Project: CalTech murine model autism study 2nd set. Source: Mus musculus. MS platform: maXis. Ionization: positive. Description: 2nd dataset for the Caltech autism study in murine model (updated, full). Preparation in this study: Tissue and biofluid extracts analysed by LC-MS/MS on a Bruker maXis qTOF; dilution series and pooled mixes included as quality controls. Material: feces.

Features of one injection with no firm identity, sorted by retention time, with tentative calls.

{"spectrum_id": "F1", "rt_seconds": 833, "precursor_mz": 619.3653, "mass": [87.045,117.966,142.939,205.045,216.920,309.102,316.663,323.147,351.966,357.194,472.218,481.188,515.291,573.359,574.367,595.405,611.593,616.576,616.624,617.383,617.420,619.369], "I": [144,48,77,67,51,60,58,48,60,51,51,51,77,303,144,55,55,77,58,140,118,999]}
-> Neutral losses: CH2O2 to 573.359. Small ions: 87.045 C4H7O2+.

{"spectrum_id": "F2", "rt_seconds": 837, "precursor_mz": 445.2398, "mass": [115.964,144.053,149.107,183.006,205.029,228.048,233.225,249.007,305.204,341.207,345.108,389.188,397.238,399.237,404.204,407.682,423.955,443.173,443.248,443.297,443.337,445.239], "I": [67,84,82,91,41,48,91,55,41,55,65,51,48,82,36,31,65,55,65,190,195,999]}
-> Neutral losses: CH4S to 397.238. Small ions: 149.107 C9H13N2+.

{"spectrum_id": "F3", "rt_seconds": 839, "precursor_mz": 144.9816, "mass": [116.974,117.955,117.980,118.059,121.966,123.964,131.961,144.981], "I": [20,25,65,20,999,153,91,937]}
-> Likely inorganic or metal-containing ion. Confidence 0.80.

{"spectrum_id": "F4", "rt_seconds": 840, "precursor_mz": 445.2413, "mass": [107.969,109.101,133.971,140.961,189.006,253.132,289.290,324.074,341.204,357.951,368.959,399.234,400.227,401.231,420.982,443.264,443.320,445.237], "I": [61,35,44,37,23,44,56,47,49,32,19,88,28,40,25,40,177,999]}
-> Neutral losses: CH2O2 to 399.234. Small ions: 109.101 C8H13+.

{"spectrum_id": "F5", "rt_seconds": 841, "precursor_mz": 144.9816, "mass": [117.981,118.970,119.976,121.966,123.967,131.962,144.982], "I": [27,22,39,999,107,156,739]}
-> Likely inorganic or metal-containing ion. Confidence 0.80.

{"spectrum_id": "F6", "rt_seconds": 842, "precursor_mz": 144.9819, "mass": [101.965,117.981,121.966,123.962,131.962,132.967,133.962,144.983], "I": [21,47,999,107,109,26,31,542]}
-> Likely inorganic or metal-containing ion. Confidence 0.80.

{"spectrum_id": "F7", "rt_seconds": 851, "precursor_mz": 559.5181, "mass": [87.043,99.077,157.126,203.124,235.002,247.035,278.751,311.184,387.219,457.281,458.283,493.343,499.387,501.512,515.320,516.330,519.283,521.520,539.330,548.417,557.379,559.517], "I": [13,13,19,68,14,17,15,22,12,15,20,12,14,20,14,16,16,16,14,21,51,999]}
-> Ion formula C34H68N2NaO2+; adduct and structure open. Another ion of the same compound would help confirm this.

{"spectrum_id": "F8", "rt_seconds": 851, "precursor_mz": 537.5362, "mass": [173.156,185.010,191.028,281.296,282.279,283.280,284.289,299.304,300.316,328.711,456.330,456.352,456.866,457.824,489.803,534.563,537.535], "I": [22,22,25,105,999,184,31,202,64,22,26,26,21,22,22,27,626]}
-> Tentatively N-[2-(hexadecanoylamino)ethyl]hexadecanamide, CCCCCCCCCCCCCCCC(=O)NCCNC(=O)CCCCCCCCCCCCCCC or a related isomer (C34H68N2O2, [M+H]+). This scan alone may not settle the call. Confidence 0.67.
Possible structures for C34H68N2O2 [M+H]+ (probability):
  0.67 N-[2-(hexadecanoylamino)ethyl]hexadecanamide, CCCCCCCCCCCCCCCC(=O)NCCNC(=O)CCCCCCCCCCCCCCC
  0.33 something else
Fragment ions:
  281.296 C18H37N2+
  282.279 C18H36NO+
  299.304 C18H39N2O+
  537.535 C34H69N2O2+ (precursor)

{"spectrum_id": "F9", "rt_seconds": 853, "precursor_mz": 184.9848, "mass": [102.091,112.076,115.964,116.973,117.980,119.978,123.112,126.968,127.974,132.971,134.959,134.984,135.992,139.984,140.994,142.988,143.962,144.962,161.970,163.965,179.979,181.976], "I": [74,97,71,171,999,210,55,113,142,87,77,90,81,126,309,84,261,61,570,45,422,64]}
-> Likely inorganic or metal-containing ion. Confidence 0.80.

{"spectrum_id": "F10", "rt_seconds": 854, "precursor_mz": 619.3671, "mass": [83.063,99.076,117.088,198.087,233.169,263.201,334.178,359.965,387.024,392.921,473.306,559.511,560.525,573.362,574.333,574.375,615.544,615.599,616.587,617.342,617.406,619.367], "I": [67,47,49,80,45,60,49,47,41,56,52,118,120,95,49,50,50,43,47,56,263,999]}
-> Neutral losses: CH2O2 to 573.362, C6H10O4 to 473.306.

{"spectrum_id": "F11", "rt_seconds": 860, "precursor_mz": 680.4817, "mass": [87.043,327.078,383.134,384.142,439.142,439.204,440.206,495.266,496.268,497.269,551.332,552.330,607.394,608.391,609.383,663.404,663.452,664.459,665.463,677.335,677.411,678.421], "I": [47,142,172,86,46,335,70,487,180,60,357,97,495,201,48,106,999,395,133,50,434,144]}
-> Ion formula probably C42H67NO4P+. Confidence 0.74.
Fragment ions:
  327.078 C18H16O4P+
  439.204 C26H32O4P+
  495.266 C30H40O4P+
  551.332 C34H48O4P+
  607.394 C38H56O4P+ (loss of C4H11N)
  608.391 C37H55NO4P+ (loss of C5H12)
  663.452 C42H64O4P+ (loss of NH3)
  664.459 C42H65O4P+•

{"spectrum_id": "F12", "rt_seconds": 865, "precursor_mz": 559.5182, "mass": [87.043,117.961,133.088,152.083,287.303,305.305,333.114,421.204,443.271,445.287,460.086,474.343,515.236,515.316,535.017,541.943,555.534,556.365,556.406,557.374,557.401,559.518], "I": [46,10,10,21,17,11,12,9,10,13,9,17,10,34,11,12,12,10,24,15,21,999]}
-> Ion formula C34H68N2NaO2+; adduct and structure open. Another ion of the same compound would help confirm this.

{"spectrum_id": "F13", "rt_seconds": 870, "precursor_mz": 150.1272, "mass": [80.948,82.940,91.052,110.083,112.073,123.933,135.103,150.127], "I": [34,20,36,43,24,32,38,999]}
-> Ion formula C10H16N+; adduct and structure open. This scan alone may not settle the call.

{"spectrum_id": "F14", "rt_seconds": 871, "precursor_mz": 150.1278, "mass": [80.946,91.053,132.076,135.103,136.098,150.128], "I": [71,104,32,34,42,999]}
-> Ion formula C10H16N+; adduct and structure open.

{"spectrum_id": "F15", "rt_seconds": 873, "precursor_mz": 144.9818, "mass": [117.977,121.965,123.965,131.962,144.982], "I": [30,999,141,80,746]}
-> Likely inorganic or metal-containing ion. Confidence 0.80.

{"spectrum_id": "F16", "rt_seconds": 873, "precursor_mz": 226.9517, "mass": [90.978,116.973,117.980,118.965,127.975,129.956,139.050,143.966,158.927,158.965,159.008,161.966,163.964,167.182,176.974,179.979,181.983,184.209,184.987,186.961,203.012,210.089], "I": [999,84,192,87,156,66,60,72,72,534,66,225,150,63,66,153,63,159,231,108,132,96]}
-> Likely inorganic or metal-containing ion. Confidence 0.80.

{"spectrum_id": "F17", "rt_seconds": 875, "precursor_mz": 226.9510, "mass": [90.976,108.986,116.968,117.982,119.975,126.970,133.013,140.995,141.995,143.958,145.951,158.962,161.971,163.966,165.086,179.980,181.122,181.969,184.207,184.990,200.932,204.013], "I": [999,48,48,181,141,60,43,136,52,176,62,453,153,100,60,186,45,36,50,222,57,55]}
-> Likely inorganic or metal-containing ion. Confidence 0.80.

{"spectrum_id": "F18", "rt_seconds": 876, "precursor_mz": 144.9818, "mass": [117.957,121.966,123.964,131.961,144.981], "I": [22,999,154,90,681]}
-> Likely inorganic or metal-containing ion. Confidence 0.80.

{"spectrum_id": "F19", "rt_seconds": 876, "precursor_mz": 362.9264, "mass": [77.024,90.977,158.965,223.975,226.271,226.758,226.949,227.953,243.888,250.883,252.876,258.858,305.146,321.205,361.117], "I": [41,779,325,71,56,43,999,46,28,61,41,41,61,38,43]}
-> Likely inorganic or metal-containing ion. Confidence 0.80.

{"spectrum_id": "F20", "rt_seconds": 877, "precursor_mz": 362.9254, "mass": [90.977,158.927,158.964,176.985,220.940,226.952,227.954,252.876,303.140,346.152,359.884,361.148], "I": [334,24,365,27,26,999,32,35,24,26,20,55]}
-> Likely inorganic or metal-containing ion. Confidence 0.80.

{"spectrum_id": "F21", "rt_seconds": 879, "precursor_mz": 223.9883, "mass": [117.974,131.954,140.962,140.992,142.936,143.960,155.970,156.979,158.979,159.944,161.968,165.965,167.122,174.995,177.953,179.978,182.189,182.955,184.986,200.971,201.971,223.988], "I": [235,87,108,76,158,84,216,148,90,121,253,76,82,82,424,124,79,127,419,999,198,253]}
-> Likely inorganic or metal-containing ion. This scan alone may not settle the call. Confidence 0.78.

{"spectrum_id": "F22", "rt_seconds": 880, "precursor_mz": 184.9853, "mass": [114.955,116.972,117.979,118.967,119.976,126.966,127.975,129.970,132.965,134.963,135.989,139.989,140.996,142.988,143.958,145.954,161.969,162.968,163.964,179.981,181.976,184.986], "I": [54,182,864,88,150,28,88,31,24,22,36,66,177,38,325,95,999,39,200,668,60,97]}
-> Likely inorganic or metal-containing ion. Confidence 0.80.
